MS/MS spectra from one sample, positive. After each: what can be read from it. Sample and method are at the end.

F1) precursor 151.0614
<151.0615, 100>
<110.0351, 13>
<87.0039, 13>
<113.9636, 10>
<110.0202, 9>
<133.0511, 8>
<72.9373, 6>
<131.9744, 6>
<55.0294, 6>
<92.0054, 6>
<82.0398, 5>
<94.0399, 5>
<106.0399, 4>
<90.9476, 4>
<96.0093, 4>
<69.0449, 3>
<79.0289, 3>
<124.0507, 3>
Composition C6H7N4O+; not identified further. Retention time: 6.8 min. CE 53.

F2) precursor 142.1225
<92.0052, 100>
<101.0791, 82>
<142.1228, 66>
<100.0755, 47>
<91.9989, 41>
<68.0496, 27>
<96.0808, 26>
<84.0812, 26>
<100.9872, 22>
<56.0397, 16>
Best ion formula, uncertain: C8H16NO+. Much of the strong signal is not assigned to this ion. Retention time: 7.3 min. CE 53.

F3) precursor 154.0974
<60.0569, 100>
<63.0177, 96>
<109.0634, 54> (C5H7N3+•)
<138.0487, 36>
<107.0655, 17>
<91.0397, 9>
<78.0673, 6>
<77.0276, 6>
[M+H]+ of C7H11N3O, probably N-Acetylhistamine, CC(=O)NCCc1c[nH]cn1. A better scan would help confirm this. Estimated probability 0.82. Retention time: 9.1 min. CE 53.
Possible structures for C7H11N3O [M+H]+ (probability): N-Acetylhistamine, CC(=O)NCCc1c[nH]cn1 0.82; none of these 0.18

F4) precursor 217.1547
<200.1285, 100> (C10H18NO3+)
<72.0809, 63> (C4H10N+)
<154.1228, 62> (C9H16NO+)
<100.0757, 55> (C5H10NO+)
<56.0499, 54> (C3H6N+)
<217.1551, 46> (C10H21N2O3+ (precursor))
<55.0546, 39> (C4H7+)
<129.1049, 34>
<111.0810, 12> (C7H11O+)
<118.0864, 12> (C5H12NO2+)
<176.1132, 7>
<101.0599, 5> (C5H9O2+)
<101.0693, 5>
<84.0805, 4> (C5H10N+)
<82.0650, 4> (C5H8N+)
<59.0495, 4> (C3H7O+)
[M+H]+ of C10H20N2O3; best candidate, uncertain: 2-(5-aminopentanoylamino)-3-methylbutanoic acid, CC(C)C(NC(=O)CCCCN)C(=O)O. Estimated probability 0.61. Retention time: 9.4 min. CE 53.
Possible structures for C10H20N2O3 [M+H]+ (probability): 2-(5-aminopentanoylamino)-3-methylbutanoic acid, CC(C)C(NC(=O)CCCCN)C(=O)O 0.61; 2-(5-aminopentanoylamino)pentanoic acid, CCCC(NC(=O)CCCCN)C(=O)O 0.05; none of these 0.34

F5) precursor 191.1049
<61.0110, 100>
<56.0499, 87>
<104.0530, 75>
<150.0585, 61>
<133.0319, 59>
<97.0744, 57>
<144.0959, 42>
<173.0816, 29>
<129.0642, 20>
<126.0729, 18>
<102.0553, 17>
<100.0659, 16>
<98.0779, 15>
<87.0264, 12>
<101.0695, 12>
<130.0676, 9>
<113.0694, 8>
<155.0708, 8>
Low-mass fragments fit 102.0553 C4H8NO2+, 56.0499 C3H6N+. Formula: undetermined. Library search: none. Retention time: 9.9 min. CE 53.

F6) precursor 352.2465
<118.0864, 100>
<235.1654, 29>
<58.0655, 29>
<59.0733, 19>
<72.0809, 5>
Low-mass fragments fit 118.0864 C5H12NO2+, 72.0809 C4H10N+, 58.0655 C3H8N+. Formula: undetermined. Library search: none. Retention time: 10.1 min. CE 53.

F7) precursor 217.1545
<84.0809, 100> (C5H10N+)
<217.1548, 84> (C10H21N2O3+ (precursor))
<129.1048, 38>
<111.0812, 18> (C7H11O+)
<70.0653, 18> (C4H8N+)
<130.0865, 15> (C6H12NO2+)
<67.0544, 10> (C5H7+)
<175.1443, 8> (C8H19N2O2+)
<56.0499, 8> (C3H6N+)
<176.1135, 7>
<130.1229, 7> (C7H16NO+)
<126.0915, 5> (C7H12NO+)
<101.0693, 5>
<114.1278, 4> (C7H16N+)
[M+H]+ of C10H20N2O3; best candidate, uncertain: N2-acetyl,N6,N6-dimethyllysine, CC(=O)NC(CCCCN(C)C)C(=O)O. Estimated probability 0.66. Retention time: 11.2 min. CE 53.
Possible structures for C10H20N2O3 [M+H]+ (probability): N2-acetyl,N6,N6-dimethyllysine, CC(=O)NC(CCCCN(C)C)C(=O)O 0.66; none of these 0.34

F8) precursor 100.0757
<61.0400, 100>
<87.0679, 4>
Composition C5H10NO+; not identified further. Much of the strong signal is not assigned to this ion. Retention time: 12.1 min. CE 53.

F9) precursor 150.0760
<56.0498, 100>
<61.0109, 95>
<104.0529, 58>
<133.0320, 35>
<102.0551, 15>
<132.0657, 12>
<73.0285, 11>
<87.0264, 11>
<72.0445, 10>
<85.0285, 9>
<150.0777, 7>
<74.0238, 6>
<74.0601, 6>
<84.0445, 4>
Ion C5H12NO4+, likely [M+H]+ of C5H11NO4; structure open. Much of the strong signal is not assigned to this ion. The spectrum may be mixed. Retention time: 12.1 min. CE 53.

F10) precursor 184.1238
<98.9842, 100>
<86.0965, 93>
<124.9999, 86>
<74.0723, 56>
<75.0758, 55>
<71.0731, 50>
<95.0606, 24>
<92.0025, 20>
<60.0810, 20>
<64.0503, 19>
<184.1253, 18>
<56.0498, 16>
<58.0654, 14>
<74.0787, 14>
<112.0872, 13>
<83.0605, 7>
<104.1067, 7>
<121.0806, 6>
Formula: undetermined. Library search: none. The spectrum may be mixed. Retention time: 16.5 min. CE 53.

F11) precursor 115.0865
<74.0965, 100>
<74.0601, 83> (C3H8NO+)
<70.0653, 51> (C4H8N+)
<57.0702, 31> (C4H9+)
<56.0498, 29> (C3H6N+)
<87.0745, 6>
<92.0042, 6>
<57.0337, 5> (C3H5O+)
<75.0443, 5>
<70.0099, 4>
Composition C5H11N2O+; not identified further. Estimated probability 0.98. The spectrum may be mixed. Retention time: 17.5 min. CE 53.

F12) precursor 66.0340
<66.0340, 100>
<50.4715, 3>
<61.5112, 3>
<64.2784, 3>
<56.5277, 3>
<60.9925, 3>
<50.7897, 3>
Best ion formula, uncertain: C4H4N+. Another ion of the same compound would help confirm this. Retention time: 18.8 min. CE 53.

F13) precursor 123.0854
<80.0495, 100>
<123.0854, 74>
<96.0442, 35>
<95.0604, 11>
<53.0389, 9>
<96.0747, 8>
Formula: undetermined. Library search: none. The spectrum may be mixed. Retention time: 21.2 min. CE 53.

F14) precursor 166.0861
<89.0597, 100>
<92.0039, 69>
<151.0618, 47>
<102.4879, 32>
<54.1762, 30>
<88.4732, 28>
Composition C9H12NO2+; not identified further. Much of the strong signal is not assigned to this ion. Retention time: 22.0 min. CE 53.

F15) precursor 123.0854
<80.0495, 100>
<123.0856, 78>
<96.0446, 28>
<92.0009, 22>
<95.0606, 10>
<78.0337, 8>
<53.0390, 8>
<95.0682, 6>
Formula: undetermined. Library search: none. The spectrum may be mixed. Retention time: 22.1 min. CE 53.

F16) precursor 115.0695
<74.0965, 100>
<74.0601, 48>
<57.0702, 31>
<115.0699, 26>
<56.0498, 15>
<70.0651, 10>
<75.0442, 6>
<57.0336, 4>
Composition C4H8N3O+; not identified further. What was isolated is the M+1 isotope of that ion. Retention time: 22.7 min. CE 53.

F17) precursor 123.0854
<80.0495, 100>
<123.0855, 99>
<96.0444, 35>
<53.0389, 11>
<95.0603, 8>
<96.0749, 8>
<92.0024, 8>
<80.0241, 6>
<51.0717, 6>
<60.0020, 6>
Formula: undetermined. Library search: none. The spectrum may be mixed. Retention time: 22.7 min. CE 53.

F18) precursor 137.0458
<137.0460, 100> (C5H5N4O+ (precursor))
<110.0349, 19> (C4H4N3O+)
<96.0444, 16>
<119.0353, 16> (C5H3N4+)
<82.0400, 8> (C3H4N3+)
<55.0294, 6> (C2H3N2+)
<94.0400, 6> (C4H4N3+)
<92.0041, 5>
<109.0760, 4>
<52.9237, 3>
[M+H]+ of C5H4N4O, probably Hypoxanthine, Oc1ncnc2nc[nH]c12. Likely class: Imidazopyrimidines. Estimated probability 0.78. Retention time: 22.8 min. CE 53.
Possible structures for C5H4N4O [M+H]+ (probability): Hypoxanthine, Oc1ncnc2nc[nH]c12 0.78; Allopurinol, Oc1ncnc2n[nH]cc12 0.05; none of these 0.17

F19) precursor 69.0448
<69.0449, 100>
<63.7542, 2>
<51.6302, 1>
Best ion formula, uncertain: C3H5N2+. Possibly formed in the source. Retention time: 22.9 min. CE 53.

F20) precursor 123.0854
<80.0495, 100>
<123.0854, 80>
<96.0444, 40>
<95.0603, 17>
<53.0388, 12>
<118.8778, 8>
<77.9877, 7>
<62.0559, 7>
Formula: undetermined. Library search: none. The spectrum may be mixed. Retention time: 23.4 min. CE 53.

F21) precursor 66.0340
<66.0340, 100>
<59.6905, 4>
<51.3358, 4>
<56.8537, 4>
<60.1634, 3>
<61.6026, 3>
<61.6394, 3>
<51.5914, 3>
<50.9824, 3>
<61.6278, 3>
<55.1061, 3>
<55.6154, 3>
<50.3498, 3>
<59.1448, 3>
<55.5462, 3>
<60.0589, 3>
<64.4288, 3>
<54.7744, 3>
Best ion formula, uncertain: C4H4N+. Another ion of the same compound would help confirm this. Retention time: 23.5 min. CE 53.

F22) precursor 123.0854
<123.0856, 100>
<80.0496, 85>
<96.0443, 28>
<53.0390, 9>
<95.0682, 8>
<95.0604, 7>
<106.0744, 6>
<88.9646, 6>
Formula: undetermined. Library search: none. The spectrum may be mixed. Retention time: 24.2 min. CE 53.

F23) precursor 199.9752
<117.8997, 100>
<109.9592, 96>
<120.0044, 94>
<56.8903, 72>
Likely inorganic or metal-containing ion. Estimated probability 0.65. Retention time: 24.5 min. CE 53.

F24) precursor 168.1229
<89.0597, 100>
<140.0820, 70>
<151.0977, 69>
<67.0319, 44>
Best ion formula, uncertain: C6H18NO4+. Retention time: 25.1 min. CE 53.

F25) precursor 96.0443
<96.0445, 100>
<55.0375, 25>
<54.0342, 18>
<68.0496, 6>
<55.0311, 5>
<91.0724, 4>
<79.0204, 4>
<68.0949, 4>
Composition C5H6NO+; not identified further. Possibly formed in the source. The spectrum may be mixed. Retention time: 25.1 min. CE 53.

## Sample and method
Mass spectrometer: Thermo Q Exactive Orbitrap
Sample: run type: pooled QC; material: Duodenum; chromatography: HILIC; Merck SeQuant ZIC-HILIC (150 x 2.1 mm, 5 µm); treatment group: Quality Control
Title: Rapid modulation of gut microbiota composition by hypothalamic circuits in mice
